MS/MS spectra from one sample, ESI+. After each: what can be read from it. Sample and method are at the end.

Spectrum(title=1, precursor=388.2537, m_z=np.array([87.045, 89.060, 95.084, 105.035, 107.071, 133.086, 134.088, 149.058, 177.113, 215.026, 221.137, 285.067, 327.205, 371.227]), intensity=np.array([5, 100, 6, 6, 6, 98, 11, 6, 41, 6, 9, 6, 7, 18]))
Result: Likely Octaethylene glycol, OCCOCCOCCOCCOCCOCCOCCOCCO (C16H34O9, [M+NH4]+). (p = 0.88). Elutes at 170 s.
Ranked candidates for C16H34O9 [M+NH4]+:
  Octaethylene glycol, OCCOCCOCCOCCOCCOCCOCCOCCO 0.88
  not listed 0.12
Peak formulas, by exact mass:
  371.227 C16H35O9+
  327.205 C14H31O8+ from *OCCOCCOCCOCCOCCOCCOCCO
  177.113 C8H17O4+ from *CCOCCOCCOCCO
  133.086 C6H13O3+ from *CCOCCOCCO
  107.071 C4H11O3+ from *OCCOCCO
  105.035 C7H5O+
  95.084 C7H11+
  89.060 C4H9O2+ from *CCOCCO
  87.045 C4H7O2+

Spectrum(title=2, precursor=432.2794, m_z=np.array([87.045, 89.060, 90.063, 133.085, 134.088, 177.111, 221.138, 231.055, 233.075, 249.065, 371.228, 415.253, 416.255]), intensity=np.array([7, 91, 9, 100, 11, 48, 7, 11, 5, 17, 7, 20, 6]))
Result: Likely Nonaethylene glycol, OCCOCCOCCOCCOCCOCCOCCOCCOCCO (C18H38O10, [M+NH4]+). Class: Organooxygen compounds. (p = 0.86). Elutes at 179 s.
Ranked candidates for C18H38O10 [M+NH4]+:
  Nonaethylene glycol, OCCOCCOCCOCCOCCOCCOCCOCCOCCO 0.86
  not listed 0.14
Peak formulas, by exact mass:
  415.253 C18H39O10+
  371.228 C16H35O9+ from *OCCOCCOCCOCCOCCOCCOCCOCCO
  221.138 C10H21O5+ from *CCOCCOCCOCCOCCO
  177.111 C8H17O4+ from *CCOCCOCCOCCO
  133.085 C6H13O3+ from *CCOCCOCCO
  89.060 C4H9O2+ from *CCOCCO
  87.045 C4H7O2+

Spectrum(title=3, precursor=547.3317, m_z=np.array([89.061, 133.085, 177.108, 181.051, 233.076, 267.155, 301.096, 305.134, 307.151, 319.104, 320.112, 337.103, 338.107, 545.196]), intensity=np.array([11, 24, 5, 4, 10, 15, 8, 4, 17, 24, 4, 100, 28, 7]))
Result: Tentative composition C24H51O13+. A better scan would help confirm this. Some main peaks are unassigned, so the spectrum may be mixed. Elutes at 200 s.

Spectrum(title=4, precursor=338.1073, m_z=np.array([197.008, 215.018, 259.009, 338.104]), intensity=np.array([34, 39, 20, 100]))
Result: Tentative composition C18H18NaO5+. What was isolated is the M+1 isotope of that ion. Elutes at 193 s.

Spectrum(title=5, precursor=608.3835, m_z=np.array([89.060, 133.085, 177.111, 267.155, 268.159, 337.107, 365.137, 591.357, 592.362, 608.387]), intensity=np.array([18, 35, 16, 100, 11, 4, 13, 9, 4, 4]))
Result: Ion formula C26H58NO14+; adduct and structure open. Some main peaks are unassigned, so the spectrum may be mixed. Elutes at 204 s.

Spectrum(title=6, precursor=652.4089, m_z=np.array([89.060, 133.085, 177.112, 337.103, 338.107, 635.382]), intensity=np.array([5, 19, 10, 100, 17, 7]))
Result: Tentative composition C28H62NO15+. Elutes at 207 s.

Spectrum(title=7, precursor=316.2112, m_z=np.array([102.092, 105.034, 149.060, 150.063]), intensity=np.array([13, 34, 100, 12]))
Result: C16H30NO5+; most likely C16H29NO5 as [M+H]+. No structure assigned. A better scan would help confirm this. (p = 0.83). Elutes at 143 s.
Ranked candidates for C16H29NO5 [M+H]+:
  COC(=O)CCC(=O)OCCN1C(C)(C)CC(O)CC1(C)C 0.09
  CC1(C)CC(OC(=O)CCCC(=O)O)CC(C)(C)N1CCO (in silico) 0.03
  not listed 0.88
Peak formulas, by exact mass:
  149.060 C9H9O2+
  105.034 C7H5O+
  102.092 C5H12NO+

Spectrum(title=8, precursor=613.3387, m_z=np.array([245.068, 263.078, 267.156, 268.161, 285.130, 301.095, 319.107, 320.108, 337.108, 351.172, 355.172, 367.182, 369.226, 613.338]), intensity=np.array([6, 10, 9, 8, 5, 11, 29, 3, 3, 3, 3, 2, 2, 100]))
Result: Tentative composition C26H54NaO14+. This ion alone may not settle the call. Elutes at 207 s.

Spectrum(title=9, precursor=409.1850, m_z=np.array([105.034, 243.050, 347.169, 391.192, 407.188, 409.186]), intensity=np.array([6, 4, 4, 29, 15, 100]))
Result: Tentative composition C19H30NaO8+. A better scan would help confirm this. Elutes at 164 s.

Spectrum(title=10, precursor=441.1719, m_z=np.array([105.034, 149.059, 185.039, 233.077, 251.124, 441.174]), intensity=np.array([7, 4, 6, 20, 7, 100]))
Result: Candidate ion formulas, none certain: C19H30NaO10+, score 0.24. Elutes at 156 s.

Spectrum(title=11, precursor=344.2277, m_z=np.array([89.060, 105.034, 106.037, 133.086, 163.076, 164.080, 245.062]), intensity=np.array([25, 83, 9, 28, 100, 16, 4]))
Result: Likely heptaethylene glycol, OCCOCCOCCOCCOCCOCCOCCO (C14H30O8, [M+NH4]+). Class: Organooxygen compounds. (p = 0.87). Elutes at 158 s.
Ranked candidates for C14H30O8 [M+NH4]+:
  heptaethylene glycol, OCCOCCOCCOCCOCCOCCOCCO 0.87
  not listed 0.13
Peak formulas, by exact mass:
  163.076 C10H11O2+
  133.086 C6H13O3+ from *CCOCCOCCO
  105.034 C7H5O+
  89.060 C4H9O2+ from *CCOCCO

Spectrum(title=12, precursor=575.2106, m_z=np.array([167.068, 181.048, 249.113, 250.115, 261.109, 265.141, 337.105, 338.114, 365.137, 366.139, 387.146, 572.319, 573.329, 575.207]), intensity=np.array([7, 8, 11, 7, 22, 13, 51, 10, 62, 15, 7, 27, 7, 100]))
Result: Likely Lyoniside, COc1cc(C2c3c(cc(OC)c(O)c3OC)CC(CO)C2COC2OCC(O)C(O)C2O)cc(OC)c1O or a close isomer (C27H36O12, [M+Na]+). A better scan would help confirm this. (p = 0.74). Elutes at 198 s.
Ranked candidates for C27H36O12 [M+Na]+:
  Lyoniside, COc1cc(C2c3c(cc(OC)c(O)c3OC)CC(CO)C2COC2OCC(O)C(O)C2O)cc(OC)c1O 0.23
  COc1cc(C2c3c(cc(OC)c(OC4OCC(O)C(O)C4O)c3OC)CC(CO)C2CO)cc(OC)c1O 0.04
  not listed 0.73
Peak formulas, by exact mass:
  575.207 precursor
  365.137 C20H22NaO5+
  337.105 C18H18NaO5+
  265.141 C13H22NaO4+
  261.109 C13H18NaO4+
  167.068 C7H12NaO3+

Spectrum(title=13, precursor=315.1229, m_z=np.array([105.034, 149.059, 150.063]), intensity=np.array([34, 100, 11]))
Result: [M+H]+ of C18H18O5; best candidate, uncertain: Diethylene glycol dibenzoate, O=C(OCCOCCOC(=O)c1ccccc1)c1ccccc1. (p = 0.56). Elutes at 160 s.
Ranked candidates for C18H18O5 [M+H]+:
  Diethylene glycol dibenzoate, O=C(OCCOCCOC(=O)c1ccccc1)c1ccccc1 0.56
  not listed 0.44
Peak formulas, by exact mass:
  149.059 C9H9O2+
  105.034 C7H5O+

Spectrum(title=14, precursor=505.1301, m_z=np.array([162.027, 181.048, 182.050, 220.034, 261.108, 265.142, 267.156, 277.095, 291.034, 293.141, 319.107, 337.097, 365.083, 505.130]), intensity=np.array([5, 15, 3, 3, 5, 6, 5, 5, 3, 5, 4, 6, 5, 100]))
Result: Tentatively COc1cc(OC2OC(COC(=O)c3cc(OC)c(O)c(OC)c3)C(O)C(O)C2O)ccc1O or a related isomer (C22H26O12, [M+Na]+). (p = 0.52). Elutes at 198 s.
Ranked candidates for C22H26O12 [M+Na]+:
  4-Hydroxy-2-methoxyphenol 1-O-(6-O-syringoyl)glucoside, COc1cc(O)ccc1OC1OC(COC(=O)c2cc(OC)c(O)c(OC)c2)C(O)C(O)C1O 0.18
  COc1cc(OC2OC(COC(=O)c3cc(OC)c(O)c(OC)c3)C(O)C(O)C2O)ccc1O 0.07
  not listed 0.75
Peak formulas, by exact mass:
  505.130 precursor
  319.107 C13H19O9+
  293.141 C16H21O5+
  277.095 C11H17O8+
  261.108 C13H18NaO4+

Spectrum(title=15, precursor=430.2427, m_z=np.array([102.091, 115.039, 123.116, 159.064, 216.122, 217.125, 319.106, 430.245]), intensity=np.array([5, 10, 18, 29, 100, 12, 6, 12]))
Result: Likely COC(=O)CCC(=O)OCCN1C(C)(C)CC(OC(=O)CCC(=O)OC)CC1(C)C (C21H35NO8, [M+H]+). (p = 0.77). Elutes at 206 s.
Ranked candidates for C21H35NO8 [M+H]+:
  COC(=O)CCC(=O)OCCN1C(C)(C)CC(OC(=O)CCC(=O)OC)CC1(C)C 0.77
  not listed 0.23
Peak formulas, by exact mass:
  430.245 precursor
  216.122 C10H18NO4+
  159.064 C7H11O4+ from *CCOC(=O)CCC(=O)OC
  123.116 C9H15+
  115.039 C5H7O3+ from *C(=O)CCC(=O)OC
  102.091 C5H12NO+

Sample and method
Sample origin: Homo sapiens
Acquired on: maXis
Preparation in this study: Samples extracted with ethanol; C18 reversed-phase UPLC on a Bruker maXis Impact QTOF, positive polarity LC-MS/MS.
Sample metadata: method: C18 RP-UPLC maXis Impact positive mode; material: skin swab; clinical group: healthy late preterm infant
